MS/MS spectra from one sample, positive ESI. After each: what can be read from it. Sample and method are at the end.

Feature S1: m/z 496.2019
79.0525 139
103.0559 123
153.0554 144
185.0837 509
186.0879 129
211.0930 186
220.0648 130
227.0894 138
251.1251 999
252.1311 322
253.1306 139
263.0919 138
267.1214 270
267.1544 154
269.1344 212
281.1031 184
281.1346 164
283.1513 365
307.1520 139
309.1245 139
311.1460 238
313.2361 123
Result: Composition C20H34NO13+; not identified further. This scan alone may not settle the call. Retention 167 s.

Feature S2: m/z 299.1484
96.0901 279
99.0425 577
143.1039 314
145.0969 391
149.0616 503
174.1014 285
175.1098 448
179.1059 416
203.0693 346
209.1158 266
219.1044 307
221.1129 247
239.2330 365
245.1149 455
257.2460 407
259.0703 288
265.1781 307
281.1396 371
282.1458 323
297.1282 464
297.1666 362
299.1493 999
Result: Tentative composition C15H23O6+. This scan alone may not settle the call. Some main peaks are unassigned, so the spectrum may be mixed. Retention 174 s.

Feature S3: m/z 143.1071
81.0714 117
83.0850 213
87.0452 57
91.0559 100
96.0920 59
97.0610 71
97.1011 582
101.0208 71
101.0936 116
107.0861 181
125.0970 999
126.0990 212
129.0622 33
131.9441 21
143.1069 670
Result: C8H15O2+; most likely C8H14O2 as [M+H]+. No structure assigned. This scan alone may not settle the call. Retention 189 s.
Possible structures for C8H14O2 [M+H]+ (probability): gamma-Octanolactone, CCCCC1CCC(=O)O1: 9% | CCCC1CCCC(=O)O1: 4% | something else: 87%
Peaks: m/z 83.0850 C6H11+ (C2H4O2 lost) | m/z 97.1011 C7H13+ (CH2O2 lost) | m/z 107.0861 C8H11+ (2 H2O lost) | m/z 125.0970 C8H13O+ (H2O lost) | m/z 143.1069 C8H15O2+ precursor

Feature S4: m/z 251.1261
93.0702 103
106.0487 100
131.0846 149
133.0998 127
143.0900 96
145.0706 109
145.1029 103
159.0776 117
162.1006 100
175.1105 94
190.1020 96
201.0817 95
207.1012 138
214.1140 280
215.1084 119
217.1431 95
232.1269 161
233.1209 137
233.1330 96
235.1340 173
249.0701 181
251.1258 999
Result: Tentative composition C12H20NaO4+. Retention 184 s.

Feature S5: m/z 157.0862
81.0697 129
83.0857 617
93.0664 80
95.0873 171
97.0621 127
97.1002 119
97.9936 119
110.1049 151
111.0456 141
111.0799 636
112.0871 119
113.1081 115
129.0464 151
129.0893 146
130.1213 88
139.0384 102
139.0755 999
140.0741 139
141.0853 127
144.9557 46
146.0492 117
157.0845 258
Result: Composition C8H13O3+; not identified further. This scan alone may not settle the call. Retention 186 s.
Possible structures (probability): Suberic acid, O=C(O)CCCCCCC(=O)O as [M+H-H2O]+: 12% | 3,3,5-trimethyloxane-2,6-dione, CC1CC(C)(C)C(=O)OC1=O as [M+H]+: 6% | 3,3,5,5-tetramethyloxolane-2,4-dione, CC1(C)OC(=O)C(C)(C)C1=O as [M+H]+: 4% | something else: 78%
Peaks: m/z 81.0697 C6H9+ (C2H4O3 lost) | m/z 83.0857 C6H11+ (C2H2O3 lost) | m/z 111.0799 C7H11O+ (CH2O2 lost) | m/z 139.0755 C8H11O2+ (H2O lost) | m/z 157.0845 C8H13O3+ precursor

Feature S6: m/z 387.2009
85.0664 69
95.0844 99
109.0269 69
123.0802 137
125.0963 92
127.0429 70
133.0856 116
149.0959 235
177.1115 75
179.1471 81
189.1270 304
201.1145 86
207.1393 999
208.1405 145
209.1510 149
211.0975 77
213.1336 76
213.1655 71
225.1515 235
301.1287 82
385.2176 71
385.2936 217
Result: C19H31O8+; most likely C19H30O8 as [M+H]+. No structure assigned. Retention 170 s.
Possible structures for C19H30O8 [M+H]+ (probability): Apocynoside I, CC(O)C=CC1C(COC2OC(CO)C(O)C(O)C2O)=CC(=O)CC1(C)C: 5% | Macarangioside D, CC(C=CC1C(CO)=CC(=O)CC1(C)C)OC1OC(CO)C(O)C(O)C1O: 4% | CC1=CC(=O)CC(C)(C)C1=CC(O)C(C)OC1OC(CO)C(O)C(O)C1O: 3% | something else: 88%
Peaks: m/z 123.0802 C8H11O+ | m/z 125.0963 C8H13O+ | m/z 133.0856 C6H13O3+ | m/z 149.0959 C10H13O+ | m/z 177.1115 C8H17O4+ | m/z 189.1270 C13H17O+ (C6H14O7 lost) | m/z 207.1393 C13H19O2+ (C6H12O6 lost) | m/z 211.0975 C11H15O4+ (C8H16O4 lost) | m/z 301.1287 C14H21O7+ (C5H10O lost)

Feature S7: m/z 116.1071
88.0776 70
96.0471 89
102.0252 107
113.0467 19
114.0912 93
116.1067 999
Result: Composition C6H14NO+; not identified further. Retention 179 s.

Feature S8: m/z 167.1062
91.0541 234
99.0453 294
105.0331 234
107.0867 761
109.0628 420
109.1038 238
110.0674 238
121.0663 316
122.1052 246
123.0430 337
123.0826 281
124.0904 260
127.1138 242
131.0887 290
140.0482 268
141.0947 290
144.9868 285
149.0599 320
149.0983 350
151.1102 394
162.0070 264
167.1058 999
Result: Composition C10H15O2+; not identified further. This scan alone may not settle the call. Retention 173 s.

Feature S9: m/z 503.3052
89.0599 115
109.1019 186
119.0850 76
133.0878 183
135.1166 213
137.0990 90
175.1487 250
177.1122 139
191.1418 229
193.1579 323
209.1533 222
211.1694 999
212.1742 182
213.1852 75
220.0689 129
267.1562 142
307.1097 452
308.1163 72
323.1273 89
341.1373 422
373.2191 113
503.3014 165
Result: Likely undecaethylene glycol, OCCOCCOCCOCCOCCOCCOCCOCCOCCOCCOCCO (C22H46O12, [M+H]+). Class: Organooxygen compounds. This scan alone may not settle the call. Retention 190 s.
Possible structures for C22H46O12 [M+H]+ (probability): undecaethylene glycol, OCCOCCOCCOCCOCCOCCOCCOCCOCCOCCOCCO: 77% | something else: 23%
Peaks: m/z 89.0599 C4H9O2+ (piece *CCOCCO) | m/z 109.1019 C8H13+ | m/z 119.0850 C9H11+ | m/z 135.1166 C10H15+ | m/z 175.1487 C13H19+ | m/z 177.1122 C8H17O4+ (piece *CCOCCOCCOCCO) | m/z 191.1418 C13H19O+ | m/z 193.1579 C13H21O+ | m/z 209.1533 C13H21O2+ | m/z 211.1694 C13H23O2+ | m/z 213.1852 C13H25O2+ | m/z 503.3014 C22H47O12+ precursor

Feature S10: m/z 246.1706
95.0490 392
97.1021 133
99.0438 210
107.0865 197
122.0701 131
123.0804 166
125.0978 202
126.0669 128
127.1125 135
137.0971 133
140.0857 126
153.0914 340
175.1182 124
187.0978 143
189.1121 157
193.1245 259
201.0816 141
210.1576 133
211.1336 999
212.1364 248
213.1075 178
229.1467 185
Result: Composition C12H24NO4+; not identified further. Retention 170 s.

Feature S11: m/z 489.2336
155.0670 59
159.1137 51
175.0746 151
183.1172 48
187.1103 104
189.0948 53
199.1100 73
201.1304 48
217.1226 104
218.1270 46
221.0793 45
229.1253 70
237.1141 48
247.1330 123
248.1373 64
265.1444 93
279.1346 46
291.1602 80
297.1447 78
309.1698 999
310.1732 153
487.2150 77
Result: Tentative composition C23H37O11+. Retention 182 s.
Peaks: m/z 175.0746 C11H11O2+ | m/z 183.1172 C14H15+ | m/z 217.1226 C14H17O2+ | m/z 247.1330 C15H19O3+ | m/z 265.1444 C15H21O4+ | m/z 291.1602 C17H23O4+ (C6H14O7 lost) | m/z 309.1698 C17H25O5+ (C6H12O6 lost)

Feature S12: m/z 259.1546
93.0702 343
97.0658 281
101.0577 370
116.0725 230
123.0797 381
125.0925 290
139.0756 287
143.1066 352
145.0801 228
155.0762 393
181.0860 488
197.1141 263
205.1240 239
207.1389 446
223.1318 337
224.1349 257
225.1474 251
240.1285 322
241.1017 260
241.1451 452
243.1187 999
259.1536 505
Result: Tentative composition C13H23O5+. This scan alone may not settle the call. Some main peaks are unassigned, so the spectrum may be mixed. Retention 176 s.

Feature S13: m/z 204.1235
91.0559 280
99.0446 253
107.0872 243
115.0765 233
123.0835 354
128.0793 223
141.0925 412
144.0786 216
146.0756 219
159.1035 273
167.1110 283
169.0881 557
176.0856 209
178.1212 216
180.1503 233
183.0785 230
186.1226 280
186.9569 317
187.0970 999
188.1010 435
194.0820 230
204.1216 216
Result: Tentative composition C9H18NO4+. Some main peaks are unassigned, so the spectrum may be mixed. Retention 176 s.

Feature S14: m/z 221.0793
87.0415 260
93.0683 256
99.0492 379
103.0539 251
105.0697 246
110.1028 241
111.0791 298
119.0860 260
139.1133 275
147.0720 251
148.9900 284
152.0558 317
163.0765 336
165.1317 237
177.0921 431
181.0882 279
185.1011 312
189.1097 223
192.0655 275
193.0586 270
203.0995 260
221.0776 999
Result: Composition C10H14NaO4+; not identified further. This ion alone may not settle the call. Retention 167 s.

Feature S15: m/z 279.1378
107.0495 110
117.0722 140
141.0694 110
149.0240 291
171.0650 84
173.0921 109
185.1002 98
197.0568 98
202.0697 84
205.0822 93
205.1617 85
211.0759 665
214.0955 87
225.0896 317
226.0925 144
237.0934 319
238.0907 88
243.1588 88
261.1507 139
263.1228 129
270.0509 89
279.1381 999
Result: Tentative composition C19H19O2+. Retention 188 s.

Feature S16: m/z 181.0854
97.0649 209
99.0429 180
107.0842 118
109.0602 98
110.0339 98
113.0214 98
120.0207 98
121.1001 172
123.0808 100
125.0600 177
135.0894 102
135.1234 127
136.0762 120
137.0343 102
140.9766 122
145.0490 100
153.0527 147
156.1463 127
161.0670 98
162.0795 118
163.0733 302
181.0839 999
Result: Neutral losses: C2H4 to 153.0527, C5H8 to 113.0214, C2H2O3 to 107.0842. Low-mass fragments fit 136.0762 C8H10NO+, 125.0600 C7H9O2+, 123.0808 C8H11O+, 110.0339 C4H4N3O+. Formula: undetermined. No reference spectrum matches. Retention 167 s.

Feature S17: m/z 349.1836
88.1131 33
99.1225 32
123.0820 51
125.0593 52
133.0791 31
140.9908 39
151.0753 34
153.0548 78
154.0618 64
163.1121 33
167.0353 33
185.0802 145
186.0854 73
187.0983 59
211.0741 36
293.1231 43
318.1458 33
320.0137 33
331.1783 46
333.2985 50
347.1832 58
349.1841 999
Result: Tentative composition C14H30NaO8+. This ion alone may not settle the call. Retention 168 s.

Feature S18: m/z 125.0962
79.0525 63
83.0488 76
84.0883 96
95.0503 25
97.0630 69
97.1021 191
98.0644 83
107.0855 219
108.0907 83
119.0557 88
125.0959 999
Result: Composition C8H13O+; not identified further. This scan alone may not settle the call. Retention 176 s.

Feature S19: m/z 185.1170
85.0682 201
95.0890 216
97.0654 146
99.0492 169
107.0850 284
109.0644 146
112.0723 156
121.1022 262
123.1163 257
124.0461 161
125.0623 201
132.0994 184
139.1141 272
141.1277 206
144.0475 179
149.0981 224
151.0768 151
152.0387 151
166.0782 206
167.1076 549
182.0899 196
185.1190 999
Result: Neutral losses: CO2 to 141.1277. Low-mass fragments fit 167.1076 C10H15O2+, 123.1163 C9H15+, 121.1022 C9H13+, 107.0850 C8H11+, 97.0654 C6H9O+. Formula: undetermined. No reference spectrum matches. Retention 183 s.

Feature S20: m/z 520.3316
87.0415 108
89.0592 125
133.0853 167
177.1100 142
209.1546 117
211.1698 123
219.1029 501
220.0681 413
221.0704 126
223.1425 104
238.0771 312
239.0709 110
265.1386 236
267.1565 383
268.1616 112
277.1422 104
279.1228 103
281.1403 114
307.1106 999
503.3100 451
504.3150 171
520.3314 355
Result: Tentative composition C22H50NO12+. This ion alone may not settle the call. Retention 190 s.

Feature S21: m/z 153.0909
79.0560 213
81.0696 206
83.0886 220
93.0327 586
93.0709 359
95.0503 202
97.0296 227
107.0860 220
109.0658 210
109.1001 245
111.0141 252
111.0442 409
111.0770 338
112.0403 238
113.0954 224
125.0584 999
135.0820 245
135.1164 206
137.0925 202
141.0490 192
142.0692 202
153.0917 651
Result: Composition C9H13O2+; not identified further. Retention 177 s.

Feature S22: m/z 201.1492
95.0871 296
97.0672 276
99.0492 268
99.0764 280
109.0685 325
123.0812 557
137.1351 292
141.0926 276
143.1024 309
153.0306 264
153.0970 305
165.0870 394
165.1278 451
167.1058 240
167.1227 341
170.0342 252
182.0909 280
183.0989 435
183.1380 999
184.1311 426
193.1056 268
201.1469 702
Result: Neutral losses: H2O to 183.1380, 2 H2O to 165.1278. Formula: undetermined. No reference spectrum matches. Retention 171 s.

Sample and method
Listed for the study as a whole: Homo sapiens, environmental samples
Acquired on: maXis
Preparation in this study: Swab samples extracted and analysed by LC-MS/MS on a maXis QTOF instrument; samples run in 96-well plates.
Sample: material: house wall surface
Study: Amazon skin and environmental samples
Repository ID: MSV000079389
